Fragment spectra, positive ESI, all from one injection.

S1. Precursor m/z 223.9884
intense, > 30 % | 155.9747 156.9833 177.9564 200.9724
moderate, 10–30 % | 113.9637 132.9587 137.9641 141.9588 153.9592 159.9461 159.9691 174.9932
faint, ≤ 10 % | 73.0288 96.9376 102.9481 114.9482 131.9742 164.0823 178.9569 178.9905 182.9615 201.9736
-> Reads as inorganic or metal-containing ion. It comes off at 5.8 min.

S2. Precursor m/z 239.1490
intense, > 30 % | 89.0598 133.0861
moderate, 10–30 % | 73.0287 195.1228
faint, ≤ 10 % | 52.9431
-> Likely pentaethylene glycol, OCCOCCOCCOCCOCCO (C10H22O6, [M+H]+). It comes off at 6.0 min.
Possible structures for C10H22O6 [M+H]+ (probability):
  pentaethylene glycol, OCCOCCOCCOCCOCCO 0.87
  other 0.13
Assigned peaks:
  73.0287 C3H5O2+ loss of C7H18O4
  89.0598 C4H9O2+ from *CCOCCO
  133.0861 C6H13O3+ from *CCOCCOCCO
  195.1228 C8H19O5+ loss of C2H4O

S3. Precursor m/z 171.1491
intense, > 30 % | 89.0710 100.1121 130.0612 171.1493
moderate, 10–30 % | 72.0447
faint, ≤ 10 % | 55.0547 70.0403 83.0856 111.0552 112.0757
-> Ion C9H19N2O+, likely [M+H]+ of C9H18N2O; structure open. It comes off at 5.9 min.

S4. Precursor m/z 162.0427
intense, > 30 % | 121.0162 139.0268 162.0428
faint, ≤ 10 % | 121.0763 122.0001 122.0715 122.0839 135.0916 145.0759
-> Reads as calcium adduct ion (CaC2H10N4O2+). It comes off at 5.8 min.

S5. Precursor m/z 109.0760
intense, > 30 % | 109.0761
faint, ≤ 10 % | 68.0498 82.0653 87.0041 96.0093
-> Ion formula probably C6H9N2+. It comes off at 6.2 min.

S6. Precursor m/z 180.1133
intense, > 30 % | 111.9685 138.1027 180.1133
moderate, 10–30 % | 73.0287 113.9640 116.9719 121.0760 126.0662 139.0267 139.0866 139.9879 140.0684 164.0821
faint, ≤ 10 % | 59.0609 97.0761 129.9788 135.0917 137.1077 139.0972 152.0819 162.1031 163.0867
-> Ion formula probably C9H14N3O+. A better scan would help confirm this. It comes off at 5.6 min.
Assigned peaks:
  59.0609 C2H7N2+ loss of C7H7NO
  97.0761 C5H9N2+ loss of C4H5NO
  121.0760 C7H9N2+ loss of C2H5NO
  126.0662 C5H8N3O+ loss of C4H6
  135.0917 C8H11N2+ loss of CH3NO
  137.1077 C8H13N2+ loss of HNCO
  138.1027 C7H12N3+ loss of C2H2O
  139.0866 C7H11N2O+ loss of C2H3N
  152.0819 C7H10N3O+ loss of C2H4
  162.1031 C9H12N3+ loss of H2O
  163.0867 C9H11N2O+ loss of NH3
  164.0821 C8H10N3O+ loss of CH4
  180.1133 precursor

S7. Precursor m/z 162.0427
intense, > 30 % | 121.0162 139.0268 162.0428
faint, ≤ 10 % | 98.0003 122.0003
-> Reads as calcium adduct ion (CaC2H10N4O2+). It comes off at 6.0 min.

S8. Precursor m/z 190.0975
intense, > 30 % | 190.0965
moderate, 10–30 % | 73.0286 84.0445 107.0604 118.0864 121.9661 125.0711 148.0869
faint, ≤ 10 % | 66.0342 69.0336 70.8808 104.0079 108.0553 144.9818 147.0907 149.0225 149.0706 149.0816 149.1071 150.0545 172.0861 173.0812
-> Ion C10H12N3O+, likely [M+H]+ of C10H11N3O; structure open. It comes off at 5.7 min.
Possible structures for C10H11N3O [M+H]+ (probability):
  Cc1cc(C)n2c(=O)cc(C)nc2n1 (in silico) 0.12
  other 0.88
Assigned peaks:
  66.0342 C4H4N+ loss of C6H8N2O
  84.0445 C4H6NO+ loss of C6H6N2
  107.0604 C6H7N2+ loss of C4H5NO
  108.0553 C5H6N3+ loss of C5H6O
  125.0711 C6H9N2O+ loss of C4H3N
  148.0869 C8H10N3+ loss of C2H2O
  149.0706 C8H9N2O+ loss of C2H3N
  172.0861 C10H10N3+ loss of H2O
  190.0965 precursor

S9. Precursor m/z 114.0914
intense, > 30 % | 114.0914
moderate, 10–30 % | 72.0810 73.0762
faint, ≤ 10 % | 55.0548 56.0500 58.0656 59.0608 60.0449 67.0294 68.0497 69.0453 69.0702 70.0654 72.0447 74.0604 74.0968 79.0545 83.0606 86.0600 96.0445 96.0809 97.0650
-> Ion C6H12NO+, likely [M+H]+ of C6H11NO; structure open. It comes off at 6.1 min.
Possible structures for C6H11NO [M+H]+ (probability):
  Caprolactam, OC1=NCCCCC1 0.22
  3-iminohexan-2-one, CCCC(=N)C(C)=O 0.07
  4-iminohexan-2-one, CCC(=N)CC(C)=O 0.04
  other 0.67
Assigned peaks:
  55.0548 C4H7+ loss of C2H5NO
  56.0500 C3H6N+ loss of C3H6O
  58.0656 C3H8N+ loss of C3H4O
  60.0449 C2H6NO+ loss of C4H6
  68.0497 C4H6N+ loss of C2H6O
  69.0702 C5H9+ loss of CH3NO
  70.0654 C4H8N+ loss of C2H4O
  72.0447 C3H6NO+ loss of C3H6
  72.0810 C4H10N+ loss of C2H2O
  74.0604 C3H8NO+ loss of C3H4
  79.0545 C6H7+ loss of H2O + NH3
  86.0600 C4H8NO+ loss of C2H4
  96.0809 C6H10N+ loss of H2O
  97.0650 C6H9O+ loss of NH3
  114.0914 precursor

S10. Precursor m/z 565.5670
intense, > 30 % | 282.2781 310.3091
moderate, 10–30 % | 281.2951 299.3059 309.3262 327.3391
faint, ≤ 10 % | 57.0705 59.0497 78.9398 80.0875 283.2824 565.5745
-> Likely N-[2-(hexadecanoylamino)ethyl]octadecanamide, CCCCCCCCCCCCCCCCCC(=O)NCCNC(=O)CCCCCCCCCCCCCCC or a close isomer (C36H72N2O2, [M+H]+). It comes off at 6.2 min.
Possible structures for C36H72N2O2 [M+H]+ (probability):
  N-[2-(hexadecanoylamino)ethyl]octadecanamide, CCCCCCCCCCCCCCCCCC(=O)NCCNC(=O)CCCCCCCCCCCCCCC 0.73
  other 0.27
Assigned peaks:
  57.0705 C4H9+
  59.0497 C3H7O+
  281.2951 C18H37N2+
  282.2781 C18H36NO+
  299.3059 C18H39N2O+
  309.3262 C20H41N2+

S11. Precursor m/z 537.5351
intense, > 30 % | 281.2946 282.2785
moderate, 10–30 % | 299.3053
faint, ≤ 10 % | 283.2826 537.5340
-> Tentatively N-[2-(hexadecanoylamino)ethyl]hexadecanamide, CCCCCCCCCCCCCCCC(=O)NCCNC(=O)CCCCCCCCCCCCCCC or a related isomer (C34H68N2O2, [M+H]+). It comes off at 5.9 min.
Possible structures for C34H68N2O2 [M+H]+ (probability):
  N-[2-(hexadecanoylamino)ethyl]hexadecanamide, CCCCCCCCCCCCCCCC(=O)NCCNC(=O)CCCCCCCCCCCCCCC 0.68
  other 0.32
Assigned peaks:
  281.2946 C18H37N2+
  282.2785 C18H36NO+
  299.3053 C18H39N2O+
  537.5340 precursor

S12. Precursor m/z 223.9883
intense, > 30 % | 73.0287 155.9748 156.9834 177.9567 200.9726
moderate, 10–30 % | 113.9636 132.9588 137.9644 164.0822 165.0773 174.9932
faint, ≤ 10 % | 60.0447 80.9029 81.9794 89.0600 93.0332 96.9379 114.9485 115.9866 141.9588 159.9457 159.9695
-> Reads as inorganic or metal-containing ion. It comes off at 6.2 min.

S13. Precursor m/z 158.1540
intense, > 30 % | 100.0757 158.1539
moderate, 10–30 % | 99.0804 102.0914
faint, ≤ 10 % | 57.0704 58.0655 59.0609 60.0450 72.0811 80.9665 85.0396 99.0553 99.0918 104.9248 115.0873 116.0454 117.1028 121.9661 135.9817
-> Ion C9H20NO+, likely [M+H]+ of C9H19NO; structure open. It comes off at 6.1 min.
Possible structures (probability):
  4-(tert-butylamino)pentan-2-one, CC(=O)CC(C)NC(C)(C)C as [M+H]+ 0.05
  trimethyl-(4-methyl-2-oxopentyl)azanium, CC(C)CC(=O)C[N+](C)(C)C as [M]+ 0.05
  other 0.90
Assigned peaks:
  57.0704 C4H9+ loss of C5H11NO
  58.0655 C3H8N+ loss of C6H12O
  60.0450 C2H6NO+ loss of C7H14
  72.0811 C4H10N+ loss of C5H10O
  99.0804 C6H11O+ loss of C3H9N
  100.0757 C5H10NO+ loss of C4H10
  102.0914 C5H12NO+ loss of C4H8
  158.1539 precursor

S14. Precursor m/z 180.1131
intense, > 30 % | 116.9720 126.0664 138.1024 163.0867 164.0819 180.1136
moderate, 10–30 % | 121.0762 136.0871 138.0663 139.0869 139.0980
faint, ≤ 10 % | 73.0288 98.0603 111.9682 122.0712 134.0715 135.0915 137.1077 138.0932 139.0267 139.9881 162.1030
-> Ion formula probably C9H14N3O+. It comes off at 6.1 min.
Assigned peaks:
  98.0603 C5H8NO+ loss of C4H6N2
  121.0762 C7H9N2+ loss of C2H5NO
  122.0712 C6H8N3+ loss of C3H6O
  126.0664 C5H8N3O+ loss of C4H6
  134.0715 C7H8N3+ loss of C2H6O
  135.0915 C8H11N2+ loss of CH3NO
  136.0871 C7H10N3+ loss of C2H4O
  137.1077 C8H13N2+ loss of HNCO
  138.0663 C6H8N3O+ loss of C3H6
  138.1024 C7H12N3+ loss of C2H2O
  139.0869 C7H11N2O+ loss of C2H3N
  162.1030 C9H12N3+ loss of H2O
  163.0867 C9H11N2O+ loss of NH3
  164.0819 C8H10N3O+ loss of CH4
  180.1136 precursor

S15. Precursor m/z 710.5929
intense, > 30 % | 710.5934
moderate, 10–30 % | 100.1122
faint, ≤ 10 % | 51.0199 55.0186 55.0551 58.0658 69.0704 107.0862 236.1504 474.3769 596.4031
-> Ion formula probably C42H80NO7+. It comes off at 6.0 min.
Assigned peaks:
  55.0186 C3H3O+
  55.0551 C4H7+
  58.0658 C3H8N+
  69.0704 C5H9+
  100.1122 C6H14N+
  107.0862 C8H11+
  236.1504 C10H22NO5+
  710.5934 precursor

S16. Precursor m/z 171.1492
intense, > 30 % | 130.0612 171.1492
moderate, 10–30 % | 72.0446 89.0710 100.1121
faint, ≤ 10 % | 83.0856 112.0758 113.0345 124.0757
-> Ion C9H19N2O+, likely [M+H]+ of C9H18N2O; structure open. It comes off at 6.1 min.

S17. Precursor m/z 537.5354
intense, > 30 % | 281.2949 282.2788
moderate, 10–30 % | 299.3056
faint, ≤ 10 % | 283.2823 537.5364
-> Tentatively N-[2-(hexadecanoylamino)ethyl]hexadecanamide, CCCCCCCCCCCCCCCC(=O)NCCNC(=O)CCCCCCCCCCCCCCC or a related isomer (C34H68N2O2, [M+H]+). Class: Fatty Acyls. It comes off at 6.1 min.
Possible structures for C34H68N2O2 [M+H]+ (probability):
  N-[2-(hexadecanoylamino)ethyl]hexadecanamide, CCCCCCCCCCCCCCCC(=O)NCCNC(=O)CCCCCCCCCCCCCCC 0.68
  other 0.32
Assigned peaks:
  281.2949 C18H37N2+
  282.2788 C18H36NO+
  299.3056 C18H39N2O+
  537.5364 precursor

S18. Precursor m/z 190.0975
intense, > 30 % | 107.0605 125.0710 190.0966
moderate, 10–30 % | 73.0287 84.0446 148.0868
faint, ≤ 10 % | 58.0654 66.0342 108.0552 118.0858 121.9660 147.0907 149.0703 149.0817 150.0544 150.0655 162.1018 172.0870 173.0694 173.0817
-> Ion C10H12N3O+, likely [M+H]+ of C10H11N3O; structure open. It comes off at 6.0 min.
Possible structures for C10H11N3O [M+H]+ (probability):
  Cc1cc(C)n2c(=O)cc(C)nc2n1 (in silico) 0.12
  other 0.88
Assigned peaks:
  66.0342 C4H4N+ loss of C6H8N2O
  84.0446 C4H6NO+ loss of C6H6N2
  107.0605 C6H7N2+ loss of C4H5NO
  125.0710 C6H9N2O+ loss of C4H3N
  148.0868 C8H10N3+ loss of C2H2O
  149.0703 C8H9N2O+ loss of C2H3N
  150.0655 C7H8N3O+ loss of C3H4
  172.0870 C10H10N3+ loss of H2O
  190.0966 precursor

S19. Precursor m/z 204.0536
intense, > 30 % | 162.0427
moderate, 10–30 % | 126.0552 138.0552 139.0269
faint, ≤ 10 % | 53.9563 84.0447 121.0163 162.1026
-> Reads as calcium adduct ion (CaC4H12N4O3+). It comes off at 6.1 min.

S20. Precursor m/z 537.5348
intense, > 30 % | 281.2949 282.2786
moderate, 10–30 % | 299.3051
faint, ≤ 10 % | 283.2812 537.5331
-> Tentatively N-[2-(hexadecanoylamino)ethyl]hexadecanamide, CCCCCCCCCCCCCCCC(=O)NCCNC(=O)CCCCCCCCCCCCCCC or a related isomer (C34H68N2O2, [M+H]+). It comes off at 5.7 min.
Possible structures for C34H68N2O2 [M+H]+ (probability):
  N-[2-(hexadecanoylamino)ethyl]hexadecanamide, CCCCCCCCCCCCCCCC(=O)NCCNC(=O)CCCCCCCCCCCCCCC 0.68
  other 0.32
Assigned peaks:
  281.2949 C18H37N2+
  282.2786 C18H36NO+
  299.3051 C18H39N2O+
  537.5331 precursor

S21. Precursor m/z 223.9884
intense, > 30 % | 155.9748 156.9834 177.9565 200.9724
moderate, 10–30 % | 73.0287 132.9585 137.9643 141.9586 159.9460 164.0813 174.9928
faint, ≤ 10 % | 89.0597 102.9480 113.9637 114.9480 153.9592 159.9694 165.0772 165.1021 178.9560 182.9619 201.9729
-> Reads as inorganic or metal-containing ion. It comes off at 6.0 min.

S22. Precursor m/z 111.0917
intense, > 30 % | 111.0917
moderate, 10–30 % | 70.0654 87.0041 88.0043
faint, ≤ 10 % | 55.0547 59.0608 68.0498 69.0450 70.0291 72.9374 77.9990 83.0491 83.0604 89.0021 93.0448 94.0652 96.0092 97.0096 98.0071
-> Composition C6H11N2+; not identified further. A better scan would help confirm this. It comes off at 5.9 min.

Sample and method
Source given for the study: environmental samples
Instrument: Q Exactive
Study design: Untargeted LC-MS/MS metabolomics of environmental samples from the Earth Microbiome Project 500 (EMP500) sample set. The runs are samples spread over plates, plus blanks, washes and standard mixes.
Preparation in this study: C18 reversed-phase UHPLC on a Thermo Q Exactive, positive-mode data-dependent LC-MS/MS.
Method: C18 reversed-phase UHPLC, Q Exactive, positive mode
Study: EMP 500 Metabolomics
